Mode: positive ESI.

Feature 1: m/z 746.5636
87.044:10[C4H7O2+] 89.060:100[C4H9O2+] 133.086:59[C6H13O3+] 177.112:16[C8H17O4+]
Assignment: Ion C37H80NO13+, likely [M+NH4]+ of C37H76O13; structure open. Likely class: Organooxygen compounds. It comes off at 433 s.
Possible structures for C37H76O13 [M+NH4]+ (probability): 46% CCCCCCCCCCCCCOCCOCCOCCOCCOCCOCCOCCOCCOCCOCCOCCOCCO; 4% CC(C)CCCCCCCCCCOCCOCCOCCOCCOCCOCCOCCOCCOCCOCCOCCOCCO; 50% not listed

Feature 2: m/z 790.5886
87.044:14[C4H7O2+] 89.060:100[C4H9O2+] 133.086:61[C6H13O3+] 177.112:17[C8H17O4+] 184.074:16[C9H12O4+•]
Assignment: Best ion formula, uncertain: C39H84NO14+. It comes off at 434 s.
Possible structures for C39H80O14 [M+NH4]+ (probability): 47% CCCCCCCCCCCCCOCCOCCOCCOCCOCCOCCOCCOCCOCCOCCOCCOCCOCCO; 53% not listed

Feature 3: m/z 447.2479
57.070:6[C4H9+] 67.054:3[C5H7+] 71.086:3[C5H11+] 134.982:32[CH5NaO4P+] 165.092:5[C10H13O2+] 209.019:4[C4H11NaO6P+] 313.274:19[C19H37O3+ (loss of CH4NaO4P)] 353.265:4[C19H38NaO4+ (loss of CH3O3P)] 415.221:4[C19H37NaO6P+ (loss of CH4O)] 447.249:100[C20H41NaO7P+ precursor]
Assignment: [M+Na]+ of C20H41O7P; a weak lead is CCCCCCCCCCCCCCCC(=O)OCC(O)COP(=O)(O)OC or something close to it. Likely class: Glycerophospholipids. It comes off at 434 s.
Possible structures for C20H41O7P [M+Na]+ (probability): 56% CCCCCCCCCCCCCCCC(=O)OCC(O)COP(=O)(O)OC; 5% CCCCCCCCCCCCCCCC(=O)OC(CO)COP(=O)(O)OC (in silico); 39% not listed

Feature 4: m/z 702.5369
87.044:9[C4H7O2+] 89.060:100[C4H9O2+] 133.086:58[C6H13O3+] 177.112:18[C8H17O4+]
Assignment: Ion C35H76NO12+, likely [M+NH4]+ of C35H72O12; structure open. Likely class: Organooxygen compounds. It comes off at 435 s.
Possible structures for C35H72O12 [M+NH4]+ (probability): 46% CCCCCCCCCCCCCOCCOCCOCCOCCOCCOCCOCCOCCOCCOCCOCCO; 4% CC(C)CCCCCCCCCCOCCOCCOCCOCCOCCOCCOCCOCCOCCOCCOCCO; 50% not listed

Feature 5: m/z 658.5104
87.044:7[C4H7O2+] 89.060:100[C4H9O2+] 133.086:61[C6H13O3+] 177.112:17[C8H17O4+] 459.281:8[C20H43O11+ (loss of C13H29N)]
Assignment: Ion C33H72NO11+, likely [M+NH4]+ of C33H68O11; structure open. Likely class: Organooxygen compounds. It comes off at 435 s.
Possible structures for C33H68O11 [M+NH4]+ (probability): 23% C13-Alcohol-10-ethoxylate, CCCCCCCCCCCCCOCCOCCOCCOCCOCCOCCOCCOCCOCCOCCO; 20% CCCCCCCCCCCC(C)OCCOCCOCCOCCOCCOCCOCCOCCOCCOCCO; 5% CC(C)CCCCCCCCCCOCCOCCOCCOCCOCCOCCOCCOCCOCCOCCO; 52% not listed

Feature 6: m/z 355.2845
55.055:27[C4H7+] 57.034:18[C3H5O+] 57.070:17[C4H9+] 67.055:54[C5H7+] 69.070:60[C5H9+] 71.086:10[C5H11+] 79.054:14[C6H7+] 81.070:100[C6H9+] 83.086:54[C6H11+] 91.054:14[C7H7+] 93.070:25[C7H9+] 95.086:99[C7H11+] 97.065:11[C6H9O+] 97.101:47[C7H13+] 105.070:13[C8H9+] 107.086:29[C8H11+] 109.101:67[C8H13+] 111.117:15[C8H15+] 119.086:20[C9H11+] 121.101:46[C9H13+] 123.117:39[C9H15+] 133.101:30[C10H13+] 135.117:29[C10H15+] 137.133:17[C10H17+] 147.117:25[C11H15+] 149.133:30[C11H17+] 151.148:12[C11H19+] 161.133:30[C12H17+ (loss of C9H22O4)] 163.148:25[C12H19+ (loss of C9H20O4)] 165.164:10[C12H21+ (loss of C9H18O4)] 175.148:22[C13H19+ (loss of C8H20O4)] 189.164:11[C14H21+ (loss of C7H18O4)] 245.227:60[C18H29+ (loss of C3H10O4)] 263.237:62[C18H31O+ (loss of C3H8O3)] 337.274:33[C21H37O3+ (loss of H2O)] 355.286:16[C21H39O4+ precursor]
Assignment: Ion C21H39O4+, likely [M+H]+ of C21H38O4; structure open. It comes off at 435 s.

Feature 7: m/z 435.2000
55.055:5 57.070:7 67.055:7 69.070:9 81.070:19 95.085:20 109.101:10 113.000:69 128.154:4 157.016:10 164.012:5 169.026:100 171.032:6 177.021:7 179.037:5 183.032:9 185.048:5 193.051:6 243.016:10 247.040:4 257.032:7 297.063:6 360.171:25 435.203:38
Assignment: Small ions: 109.101 C8H13+, 95.085 C7H11+, 81.070 C6H9+, 69.070 C5H9+, 67.055 C5H7+, 57.070 C4H9+, 55.055 C4H7+. It comes off at 437 s.

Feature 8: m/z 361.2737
55.055:27[C4H7+] 57.034:40[C3H5O+] 57.070:17[C4H9+] 67.055:93[C5H7+] 69.070:45[C5H9+] 79.054:80[C6H7+] 81.070:89[C6H9+] 83.086:14[C6H11+] 91.054:100[C7H7+] 93.070:85[C7H9+] 95.086:86[C7H11+] 97.065:22[C6H9O+] 105.070:90[C8H9+] 107.086:47[C8H11+] 109.101:29[C8H13+] 117.070:34[C9H9+] 119.086:83[C9H11+] 121.101:40[C9H13+] 129.055:73[C6H9O3+] 129.069:17[C10H9+] 131.086:46[C10H11+] 133.101:47[C10H13+] 135.117:17[C10H15+] 143.086:14[C11H11+] 145.101:26[C11H13+] 147.117:24[C11H15+] 157.101:28[C12H13+] 161.133:18[C12H17+] 171.117:25[C13H15+ (loss of C10H22O3)] 175.148:18[C13H19+ (loss of C10H18O3)] 185.133:14[C14H17+ (loss of C9H20O3)] 189.164:18[C14H21+ (loss of C9H16O3)] 203.180:30[C15H23+ (loss of C8H14O3)] 269.226:35[C20H29+ (loss of C3H8O3)] 287.237:16[C20H31O+ (loss of C3H6O2)] 361.274:87[C23H37O3+ precursor]
Assignment: Likely the lipid MG 20:4 (C23H38O4, [M+H-H2O]+). It comes off at 437 s.

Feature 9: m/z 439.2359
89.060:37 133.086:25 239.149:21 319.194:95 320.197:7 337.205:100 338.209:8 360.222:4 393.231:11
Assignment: Losses from the precursor: CH2O2 to 393.231. Small ions: 133.086 C6H13O3+, 89.060 C4H9O2+. Often a marker: 133.086 (polyethylene glycol unit), 89.060 (polyethylene glycol unit); isomers are possible. It comes off at 441 s.

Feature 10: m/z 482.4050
89.060:100 133.086:61 177.112:17 283.175:44[C12H27O7+ (loss of C13H29N)]
Assignment: Ion C25H56NO7+, likely [M+NH4]+ of C25H52O7; structure open. Likely class: Organooxygen compounds. It comes off at 442 s.
Possible structures for C25H52O7 [M+NH4]+ (probability): 27% CCCCCCCCCCCCCOCCOCCOCCOCCOCCOCCO; 8% CCCCCCCCCCCC(C)OCCOCCOCCOCCOCCOCCO (in silico); 65% not listed

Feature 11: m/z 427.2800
58.895:2 69.070:3[C5H9+] 81.070:4[C6H9+] 85.029:4[C4H5O2+] 95.086:3[C7H11+] 165.979:3 177.101:3 255.722:3 427.282:100[C25H40NaO4+ precursor]
Assignment: A weak lead: MG 22:5, C25H40O4, [M+Na]+. Another ion of the same compound would help confirm this. It comes off at 444 s.

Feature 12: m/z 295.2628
55.055:20[C4H7+] 57.070:20[C4H9+] 67.055:37[C5H7+] 69.070:67[C5H9+] 71.086:12[C5H11+] 81.070:100[C6H9+] 83.086:72[C6H11+] 91.054:8[C7H7+] 93.070:30[C7H9+] 95.086:94[C7H11+] 97.065:6[C6H9O+ (loss of C13H26O)] 97.101:81[C7H13+ (loss of C12H22O2)] 105.070:18[C8H9+ (loss of C11H26O2)] 107.086:33[C8H11+ (loss of C11H24O2)] 109.101:69[C8H13+ (loss of C11H22O2)] 111.117:35[C8H15+ (loss of C11H20O2)] 119.085:23[C9H11+ (loss of C10H24O2)] 121.101:56[C9H13+ (loss of C10H22O2)] 123.117:33[C9H15+ (loss of C10H20O2)] 133.101:31[C10H13+ (loss of C9H22O2)] 135.117:43[C10H15+ (loss of C9H20O2)] 137.132:10[C10H17+ (loss of C9H18O2)] 139.111:8[C9H15O+ (loss of C10H20O)] 147.117:35[C11H15+ (loss of C8H20O2)] 149.133:37[C11H17+ (loss of C8H18O2)] 151.147:8[C11H19+ (loss of C8H16O2)] 161.133:35[C12H17+ (loss of C7H18O2)] 163.148:23[C12H19+ (loss of C7H16O2)] 175.148:27 179.180:7[C13H23+ (loss of C6H12O2)] 189.006:8 189.164:20 219.210:6[C16H27+ (loss of C3H8O2)] 221.227:7[C16H29+ (loss of C3H6O2)] 245.226:95[C18H29+ (loss of CH6O2)] 263.237:75[C18H31O+ (loss of CH4O)]
Assignment: A weak lead: FA 18:1;O methyl ester, C19H36O3, [M+H-H2O]+. It comes off at 444 s.

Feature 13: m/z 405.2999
67.055:30[C5H7+] 69.070:12[C5H9+] 79.054:17[C6H7+] 81.070:45[C6H9+] 83.086:11[C6H11+] 91.054:20[C7H7+] 93.070:27[C7H9+] 95.086:42[C7H11+] 105.070:24[C8H9+] 107.086:24[C8H11+] 109.101:26[C8H13+] 117.070:13[C9H9+] 119.086:31[C9H11+] 121.101:33[C9H13+] 123.117:13[C9H15+] 131.086:31[C10H11+] 133.101:38[C10H13+] 135.117:27[C10H15+] 145.101:28[C11H13+] 147.117:28[C11H15+] 159.117:26[C12H15+] 161.133:28[C12H17+] 173.133:25[C13H17+] 175.148:25[C13H19+] 187.148:20[C14H19+] 189.164:13[C14H21+] 201.164:25[C15H21+] 203.180:13[C15H23+] 213.164:12[C16H21+ (loss of C9H20O4)] 215.180:17[C16H23+ (loss of C9H18O4)] 295.243:17[C22H31+ (loss of C3H10O4)] 313.252:67[C22H33O+ (loss of C3H8O3)] 331.172:39 331.262:11[C22H35O2+ (loss of C3H6O2)] 332.175:35 405.300:100[C25H41O4+ precursor]
Assignment: Ion C25H41O4+, likely [M+H]+ of C25H40O4; structure open. It comes off at 445 s.

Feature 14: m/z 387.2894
55.055:18[C4H7+] 56.965:6 57.034:9[C3H5O+] 67.055:76[C5H7+] 69.070:23[C5H9+] 79.054:52[C6H7+] 81.070:68[C6H9+] 83.086:9[C6H11+] 91.054:51[C7H7+] 93.070:66[C7H9+] 95.086:52[C7H11+] 105.070:44[C8H9+] 107.086:29[C8H11+] 109.101:24[C8H13+] 117.070:24[C9H9+] 119.086:36[C9H11+] 121.101:11[C9H13+] 129.070:6[C10H9+] 131.086:29[C10H11+] 133.101:20[C10H13+] 135.117:16[C10H15+] 145.101:29[C11H13+] 147.117:10[C11H15+] 149.012:35 149.133:6[C11H17+] 159.117:25[C12H15+] 161.132:8[C12H17+] 171.117:6[C13H15+] 173.132:9[C13H17+] 187.148:7[C14H19+] 197.119:6 201.164:7[C15H21+ (loss of C10H18O3)] 209.119:37 295.243:17[C22H31+ (loss of C3H8O3)] 313.252:10[C22H33O+ (loss of C3H6O2)] 387.290:100[C25H39O3+ precursor]
Assignment: A weak lead: MG 22:5, C25H40O4, [M+H-H2O]+. It comes off at 446 s.

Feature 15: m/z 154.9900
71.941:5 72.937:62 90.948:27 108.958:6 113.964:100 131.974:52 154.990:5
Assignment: Reads as inorganic or metal-containing ion. It comes off at 446 s.

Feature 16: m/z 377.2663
55.055:4[C4H7+] 57.070:4[C4H9+] 67.055:9[C5H7+] 69.070:10[C5H9+] 71.086:2[C5H11+] 79.054:2[C6H7+] 81.070:14[C6H9+] 83.086:3[C6H11+] 86.097:2 89.060:17 93.070:5[C7H9+] 95.085:12[C7H11+] 97.101:5[C7H13+] 107.086:5[C8H11+] 109.101:5[C8H13+] 121.101:7[C9H13+] 123.117:3[C9H15+] 133.086:8 133.101:2[C10H13+] 135.117:5[C10H15+] 149.133:2[C11H17+] 153.005:6 166.985:2 174.990:2 195.123:9 199.116:3 208.995:2 241.022:3 245.031:2 251.237:2[C17H31O+ (loss of C4H7NaO3)] 331.135:2 333.150:7 334.157:3 335.167:35 336.170:20 377.267:100[C21H38NaO4+ precursor]
Assignment: Best ion formula, uncertain: C21H38NaO4+. Another ion of the same compound would help confirm this. It comes off at 446 s.

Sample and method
Organism: Mus musculus
MS platform: Q Exactive
Preparation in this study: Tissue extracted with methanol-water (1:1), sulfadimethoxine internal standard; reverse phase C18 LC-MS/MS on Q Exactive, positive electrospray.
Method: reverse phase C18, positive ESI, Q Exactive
Extract: methanol-water (1:1)
Title: ABX 3D Mouse Plates 1-16
Keywords: 3DMouse
Accession: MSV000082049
